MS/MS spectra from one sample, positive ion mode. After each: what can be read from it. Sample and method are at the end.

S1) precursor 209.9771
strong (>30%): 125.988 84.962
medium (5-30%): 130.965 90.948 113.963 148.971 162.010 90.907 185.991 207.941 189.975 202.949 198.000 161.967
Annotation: Reads as inorganic or metal-containing ion. (p = 0.65). It comes off at 899 s.

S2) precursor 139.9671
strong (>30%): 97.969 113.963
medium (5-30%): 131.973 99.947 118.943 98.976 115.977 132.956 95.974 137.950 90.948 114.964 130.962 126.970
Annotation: Reads as inorganic or metal-containing ion. (p = 0.80). It comes off at 901 s.

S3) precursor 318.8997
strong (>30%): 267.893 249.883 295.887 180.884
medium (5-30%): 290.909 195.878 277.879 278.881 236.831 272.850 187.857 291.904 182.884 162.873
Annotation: Reads as inorganic or metal-containing ion. (p = 0.65). It comes off at 901 s.

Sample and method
Source: Mus musculus
Mass spectrometer: maXis
Preparation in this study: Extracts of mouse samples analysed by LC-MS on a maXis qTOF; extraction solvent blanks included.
This injection: model: MUP-uPA; genotype: wild type
Data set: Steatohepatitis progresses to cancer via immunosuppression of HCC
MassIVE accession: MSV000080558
